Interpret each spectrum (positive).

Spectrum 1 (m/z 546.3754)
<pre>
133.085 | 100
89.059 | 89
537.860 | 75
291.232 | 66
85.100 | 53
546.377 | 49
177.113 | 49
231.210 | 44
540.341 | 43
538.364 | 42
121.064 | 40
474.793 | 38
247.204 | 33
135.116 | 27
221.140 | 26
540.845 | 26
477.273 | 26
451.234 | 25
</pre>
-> By mass alone: 135.116 C10H15+, 89.059 C4H9O2+, 85.100 C6H13+. Commonly read as 89.059 (polyethylene glycol unit), though other structures fit. Formula: undetermined. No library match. RT 383 s.

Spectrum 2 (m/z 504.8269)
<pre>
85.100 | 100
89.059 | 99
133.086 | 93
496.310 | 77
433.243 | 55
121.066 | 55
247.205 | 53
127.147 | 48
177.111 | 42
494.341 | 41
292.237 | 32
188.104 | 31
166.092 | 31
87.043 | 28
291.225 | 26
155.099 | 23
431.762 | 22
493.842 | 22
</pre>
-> By mass alone: 133.086 C6H13O3+, 121.066 C8H9O+, 89.059 C4H9O2+, 85.100 C6H13+. Commonly read as 133.086 (polyethylene glycol unit), 89.059 (polyethylene glycol unit), though other structures fit. Formula: undetermined. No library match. RT 384 s.

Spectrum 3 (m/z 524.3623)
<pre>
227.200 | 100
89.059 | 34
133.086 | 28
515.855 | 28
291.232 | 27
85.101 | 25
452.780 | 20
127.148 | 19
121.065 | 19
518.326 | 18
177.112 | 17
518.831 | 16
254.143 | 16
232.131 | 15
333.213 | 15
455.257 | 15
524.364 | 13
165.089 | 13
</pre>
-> By mass alone: 127.148 C9H19+, 89.059 C4H9O2+, 85.101 C6H13+. Commonly read as 89.059 (polyethylene glycol unit), though other structures fit. Formula: undetermined. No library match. RT 384 s.

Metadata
Source: Homo sapiens
Acquired on: maXis
Study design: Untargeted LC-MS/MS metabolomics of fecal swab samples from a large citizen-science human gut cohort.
Material: feces
Extract: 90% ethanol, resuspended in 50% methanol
Data set: AmericanGut3K dataset
Tags: Fecal
